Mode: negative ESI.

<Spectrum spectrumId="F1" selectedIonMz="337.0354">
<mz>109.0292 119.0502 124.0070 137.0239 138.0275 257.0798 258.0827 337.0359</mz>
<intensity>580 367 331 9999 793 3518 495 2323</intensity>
<ion>"C6H5O2-" "" "" "C7H5O3-" "" "C15H13O4- (SO3 lost)" "" "C15H13O7S- precursor"</ion>
</Spectrum>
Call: Ion C15H13O7S-, likely [M-H]- of C15H14O7S; structure open. It comes off at 227 s. Energy setting: 15.

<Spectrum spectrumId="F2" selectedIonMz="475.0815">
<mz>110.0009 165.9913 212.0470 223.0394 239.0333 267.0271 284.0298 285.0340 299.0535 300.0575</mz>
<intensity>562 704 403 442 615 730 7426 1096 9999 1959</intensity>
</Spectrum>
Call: Ranked ion formulas (unconfirmed): C19H24O10PS- 0.10. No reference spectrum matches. It comes off at 169 s. Energy setting: 15.

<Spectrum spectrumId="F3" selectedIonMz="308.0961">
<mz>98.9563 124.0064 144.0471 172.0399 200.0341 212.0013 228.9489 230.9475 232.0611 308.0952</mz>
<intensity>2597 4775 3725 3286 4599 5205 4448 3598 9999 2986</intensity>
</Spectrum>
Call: Ranked ion formulas (unconfirmed): C15H18NO4S- 0.56. The first would be C15H19NO4S as [M-H]-. If C15H18NO4S-: fragment formulas: 232.0611 C12H10NO4-, 212.0013 C8H6NO4S-, 200.0341 C11H6NO3-, 172.0399 C10H6NO2-, 144.0471 C9H6NO-, 124.0064 C2H6NO3S-. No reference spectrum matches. It comes off at 135 s. Energy setting: 15.

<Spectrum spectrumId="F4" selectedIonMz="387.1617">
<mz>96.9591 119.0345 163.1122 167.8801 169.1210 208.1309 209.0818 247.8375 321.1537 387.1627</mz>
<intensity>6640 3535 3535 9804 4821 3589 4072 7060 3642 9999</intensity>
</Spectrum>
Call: Formula: undetermined. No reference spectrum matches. It comes off at 236 s. Energy setting: 15.

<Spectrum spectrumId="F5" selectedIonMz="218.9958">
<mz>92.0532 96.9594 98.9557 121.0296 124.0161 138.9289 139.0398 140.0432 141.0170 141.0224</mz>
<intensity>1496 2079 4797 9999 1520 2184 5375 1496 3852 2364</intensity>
<ion>"" "HO4S-" "" "C7H5O2- (H2O4S lost)" "" "" "C7H7O3- (SO3 lost)" "" "" ""</ion>
</Spectrum>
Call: Ion C7H7O6S-, likely [M-H]- of C7H8O6S; structure open. Class: Organic sulfuric acids and derivatives. A better scan would help confirm this. It comes off at 85 s. Energy setting: 15.

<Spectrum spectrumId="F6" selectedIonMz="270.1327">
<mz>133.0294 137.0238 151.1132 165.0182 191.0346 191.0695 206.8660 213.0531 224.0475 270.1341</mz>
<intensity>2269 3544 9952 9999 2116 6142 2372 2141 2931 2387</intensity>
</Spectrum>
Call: Formula: undetermined. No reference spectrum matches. It comes off at 236 s. Energy setting: 15.

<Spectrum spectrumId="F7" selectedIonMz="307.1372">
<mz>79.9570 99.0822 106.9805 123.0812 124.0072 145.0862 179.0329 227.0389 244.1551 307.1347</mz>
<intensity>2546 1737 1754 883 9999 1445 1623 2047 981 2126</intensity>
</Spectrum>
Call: Neutral losses: C6H10O5 to 145.0862. Formula: undetermined. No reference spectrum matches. It comes off at 158 s. Energy setting: 15.

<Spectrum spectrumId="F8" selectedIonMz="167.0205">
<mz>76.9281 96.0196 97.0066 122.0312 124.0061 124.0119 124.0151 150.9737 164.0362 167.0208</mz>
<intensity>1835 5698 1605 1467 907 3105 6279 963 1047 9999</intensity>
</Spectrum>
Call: [M-H]- of C5H4N4O3, probably Uric acid, O=c1[nH]c(=O)c2[nH]c(O)nc2[nH]1. It comes off at 52 s. Energy setting: 15.

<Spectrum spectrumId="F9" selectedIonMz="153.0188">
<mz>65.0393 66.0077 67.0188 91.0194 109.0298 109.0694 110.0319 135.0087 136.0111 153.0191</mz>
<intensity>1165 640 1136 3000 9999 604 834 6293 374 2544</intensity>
<ion>"C5H5- (C2O4 lost)" "" "C4H3O- (C3H2O3 lost)" "" "C6H5O2- (CO2 lost)" "" "" "" "" "C7H5O4- precursor"</ion>
</Spectrum>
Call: Ion C7H5O4-, likely [M-H]- of C7H6O4; structure open. A better scan would help confirm this. It comes off at 148 s. Energy setting: 15.
Candidates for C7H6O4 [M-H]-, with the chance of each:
3,4,5-trihydroxycyclohepta-2,4,6-trien-1-one, O=c1ccc(O)c(O)c(O)c1 16%
2,6-Dihydroxybenzoic acid, O=C(O)c1c(O)cccc1O 9%
2-hydroxy-4-oxocyclohexa-1,5-diene-1-carboxylic acid, O=C1C=CC(C(=O)O)=C(O)C1 8%
3,5-dihydroxybenzoic acid, O=C(O)c1cc(O)cc(O)c1 4%
something else 63%

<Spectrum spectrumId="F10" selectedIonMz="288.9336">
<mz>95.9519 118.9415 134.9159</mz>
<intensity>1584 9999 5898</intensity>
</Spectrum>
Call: Likely inorganic or metal-containing ion. It comes off at 40 s. Energy setting: 15.

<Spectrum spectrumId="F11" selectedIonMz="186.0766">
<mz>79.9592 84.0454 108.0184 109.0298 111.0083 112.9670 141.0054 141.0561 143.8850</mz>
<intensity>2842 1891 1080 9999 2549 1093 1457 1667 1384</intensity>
<ion>"" "C4H6NO-" "" "C6H5O2- (C2H7NO2 lost)" "C5H3O3- (C3H9NO lost)" "" "" "C7H9O3- (CH3NO lost)" ""</ion>
</Spectrum>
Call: Best ion formula, uncertain: C8H12NO4-. It comes off at 77 s. Energy setting: 15.
Candidates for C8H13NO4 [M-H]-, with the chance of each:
[(1S,4Z,8S)-8-hydroxycyclooct-4-en-1-yl] nitrate, O=[N+]([O-])OC1CCC=CCCC1O 11%
something else 89%

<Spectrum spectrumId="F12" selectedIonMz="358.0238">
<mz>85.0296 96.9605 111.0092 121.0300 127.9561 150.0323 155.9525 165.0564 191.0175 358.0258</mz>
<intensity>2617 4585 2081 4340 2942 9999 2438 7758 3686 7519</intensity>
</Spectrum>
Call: Formula: undetermined. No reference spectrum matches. It comes off at 62 s. Energy setting: 15.

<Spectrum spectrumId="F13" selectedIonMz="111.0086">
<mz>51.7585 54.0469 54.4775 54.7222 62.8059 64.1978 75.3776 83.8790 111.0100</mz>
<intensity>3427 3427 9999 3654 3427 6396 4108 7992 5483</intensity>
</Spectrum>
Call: Best ion formula, uncertain: C5H3O3-. Possibly formed in the source. Much of the strong signal is not assigned to this ion. It comes off at 48 s. Energy setting: 15.

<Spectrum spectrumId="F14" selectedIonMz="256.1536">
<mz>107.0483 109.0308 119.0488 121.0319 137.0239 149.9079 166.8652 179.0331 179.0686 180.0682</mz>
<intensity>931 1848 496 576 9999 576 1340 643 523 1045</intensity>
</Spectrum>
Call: Ranked ion formulas (unconfirmed): C13H22NO4- 0.29. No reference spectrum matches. It comes off at 231 s. Energy setting: 15.

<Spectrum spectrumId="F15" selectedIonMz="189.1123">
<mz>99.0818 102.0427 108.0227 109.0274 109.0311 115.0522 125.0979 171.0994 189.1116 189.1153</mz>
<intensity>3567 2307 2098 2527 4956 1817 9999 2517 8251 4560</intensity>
<ion>"C6H11O- (C3H6O3 lost)" "" "" "" "C6H5O2- (C3H12O2 lost)" "" "C8H13O- (CH2O2 + H2O lost)" "" "C9H17O4- precursor" "C9H17O4- precursor"</ion>
</Spectrum>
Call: Best ion formula, uncertain: C9H17O4-. It comes off at 252 s. Energy setting: 15.

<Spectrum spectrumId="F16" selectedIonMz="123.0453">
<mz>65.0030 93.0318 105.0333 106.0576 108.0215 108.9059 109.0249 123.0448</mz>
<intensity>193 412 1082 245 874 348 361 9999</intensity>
<ion>"C4HO- (C3H6O lost)" "" "C7H5O- (H2O lost)" "" "" "" "" "C7H7O2- precursor"</ion>
</Spectrum>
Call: Tentatively 4-Methylcatechol, Cc1ccc(O)c(O)c1 (C7H8O2, [M-H]-). It comes off at 153 s. Energy setting: 15.
Candidates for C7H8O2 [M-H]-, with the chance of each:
4-Methylcatechol, Cc1ccc(O)c(O)c1 53%
3-methylcatechol, Cc1cccc(O)c1O 3%
something else 44%

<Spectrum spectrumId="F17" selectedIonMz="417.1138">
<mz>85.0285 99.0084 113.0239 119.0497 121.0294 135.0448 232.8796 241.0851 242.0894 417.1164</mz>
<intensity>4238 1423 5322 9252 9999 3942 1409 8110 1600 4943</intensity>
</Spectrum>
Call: Ranked ion formulas (unconfirmed): C20H21N2O6S- 0.21. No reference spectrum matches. It comes off at 199 s. Energy setting: 15.

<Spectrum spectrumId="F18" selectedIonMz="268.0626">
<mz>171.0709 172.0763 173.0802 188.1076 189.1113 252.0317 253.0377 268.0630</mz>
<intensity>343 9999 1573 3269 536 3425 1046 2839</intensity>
<ion>"" "C11H10NO- (CH4O3S lost)" "" "C12H14NO- (SO3 lost)" "" "C11H10NO4S- (CH4 lost)" "" "C12H14NO4S- precursor"</ion>
</Spectrum>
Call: Ion C12H14NO4S-, likely [M-H]- of C12H15NO4S; structure open. It comes off at 216 s. Energy setting: 15.

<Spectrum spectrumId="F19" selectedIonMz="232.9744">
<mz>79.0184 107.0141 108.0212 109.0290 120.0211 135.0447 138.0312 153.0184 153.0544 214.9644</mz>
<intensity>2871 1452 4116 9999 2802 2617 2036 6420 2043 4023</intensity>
<ion>"C5H3O-" "" "" "C6H5O2-" "" "" "" "C7H5O4- (SO3 lost)" "" ""</ion>
</Spectrum>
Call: Ion formula C7H5O7S-; adduct and structure open. A better scan would help confirm this. It comes off at 110 s. Energy setting: 15.

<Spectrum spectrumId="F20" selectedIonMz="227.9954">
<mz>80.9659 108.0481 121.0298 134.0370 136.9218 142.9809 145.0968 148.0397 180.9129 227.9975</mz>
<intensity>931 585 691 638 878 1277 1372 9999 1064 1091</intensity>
<ion>"HO3S-" "" "C7H5O2-" "" "" "C5H3O3S- (C3H3NO2 lost)" "" "C8H6NO2- (SO3 lost)" "" "C8H6NO5S- precursor"</ion>
</Spectrum>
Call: Ion C8H6NO5S-, likely [M-H]- of C8H7NO5S; structure open. A better scan would help confirm this. It comes off at 94 s. Energy setting: 15.
Candidates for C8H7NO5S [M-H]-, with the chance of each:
(2-oxo-1,3-dihydroindol-5-yl) hydrogen sulfate, O=C1Cc2cc(OS(=O)(=O)O)ccc2N1 20%
(5-hydroxy-1H-indol-6-yl) hydrogen sulfate, O=S(=O)(O)Oc1cc2[nH]ccc2cc1O 6%
O=C1Cc2ccc(OS(=O)(=O)O)cc2N1 (in silico) 4%
something else 70%

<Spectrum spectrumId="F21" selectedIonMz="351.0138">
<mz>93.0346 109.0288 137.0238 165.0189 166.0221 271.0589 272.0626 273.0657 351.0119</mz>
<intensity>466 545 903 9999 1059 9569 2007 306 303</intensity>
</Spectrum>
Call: Neutral losses: SO3 to 271.0589. Ranked ion formulas (unconfirmed): C10H11N2O10S- 0.34. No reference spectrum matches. It comes off at 256 s. Energy setting: 15.

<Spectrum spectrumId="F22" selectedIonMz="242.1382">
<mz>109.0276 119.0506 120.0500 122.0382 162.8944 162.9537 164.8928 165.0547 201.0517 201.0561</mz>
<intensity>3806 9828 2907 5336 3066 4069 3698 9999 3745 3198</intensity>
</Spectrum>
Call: Ranked ion formulas (unconfirmed): C12H20NO4- 0.27. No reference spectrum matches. It comes off at 178 s. Energy setting: 15.

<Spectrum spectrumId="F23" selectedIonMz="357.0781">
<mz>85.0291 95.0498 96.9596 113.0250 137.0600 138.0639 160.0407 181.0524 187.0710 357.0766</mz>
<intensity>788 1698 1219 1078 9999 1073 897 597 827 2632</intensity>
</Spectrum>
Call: Ranked ion formulas (unconfirmed): C14H17N2O7S- 0.24. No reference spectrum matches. It comes off at 111 s. Energy setting: 15.

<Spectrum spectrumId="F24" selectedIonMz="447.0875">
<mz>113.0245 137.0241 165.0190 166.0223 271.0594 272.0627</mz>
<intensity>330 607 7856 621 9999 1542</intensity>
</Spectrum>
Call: Ranked ion formulas (unconfirmed): C20H19N2O8S- 0.17. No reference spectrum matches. It comes off at 164 s. Energy setting: 15.

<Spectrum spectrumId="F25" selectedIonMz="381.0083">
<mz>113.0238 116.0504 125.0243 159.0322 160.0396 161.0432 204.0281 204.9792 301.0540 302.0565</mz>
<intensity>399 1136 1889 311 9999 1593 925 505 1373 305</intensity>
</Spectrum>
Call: Neutral losses: SO3 to 301.0540. Formula: undetermined. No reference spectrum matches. It comes off at 102 s. Energy setting: 15.

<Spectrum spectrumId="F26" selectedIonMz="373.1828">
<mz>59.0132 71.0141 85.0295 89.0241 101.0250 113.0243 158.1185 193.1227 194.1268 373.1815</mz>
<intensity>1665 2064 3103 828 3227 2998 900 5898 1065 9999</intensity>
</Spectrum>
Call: Ranked ion formulas (unconfirmed): C13H29N2O10- 0.19. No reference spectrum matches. It comes off at 268 s. Energy setting: 15.

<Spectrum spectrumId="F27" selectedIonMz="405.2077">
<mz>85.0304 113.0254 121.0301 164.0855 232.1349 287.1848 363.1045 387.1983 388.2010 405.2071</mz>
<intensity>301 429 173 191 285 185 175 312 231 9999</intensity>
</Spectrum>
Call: Neutral losses: H2O to 387.1983. Formula: undetermined. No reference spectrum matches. It comes off at 211 s. Energy setting: 15.

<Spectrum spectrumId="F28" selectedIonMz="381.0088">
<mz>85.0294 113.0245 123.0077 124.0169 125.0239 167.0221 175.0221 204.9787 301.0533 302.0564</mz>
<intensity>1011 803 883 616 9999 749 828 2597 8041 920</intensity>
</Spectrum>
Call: Neutral losses: SO3 to 301.0533, C6H8O6 to 204.9787. Ranked ion formulas (unconfirmed): C10H14N4O6PS2- 0.09. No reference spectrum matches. It comes off at 53 s. Energy setting: 15.

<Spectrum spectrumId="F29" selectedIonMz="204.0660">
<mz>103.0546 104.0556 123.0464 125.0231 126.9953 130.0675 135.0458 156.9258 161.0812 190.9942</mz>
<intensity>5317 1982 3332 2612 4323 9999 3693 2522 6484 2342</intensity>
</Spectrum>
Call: Ion formula C11H10NO3-; adduct and structure open. A better scan would help confirm this. Much of the strong signal is not assigned to this ion. It comes off at 207 s. Energy setting: 15.

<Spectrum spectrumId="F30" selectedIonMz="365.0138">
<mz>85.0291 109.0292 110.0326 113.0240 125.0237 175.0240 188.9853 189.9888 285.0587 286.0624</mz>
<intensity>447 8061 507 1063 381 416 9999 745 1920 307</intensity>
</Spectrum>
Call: Likely metal adduct ion. It comes off at 105 s. Energy setting: 15.

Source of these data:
Mass spectrometer: Waters SYNAPT G2-S
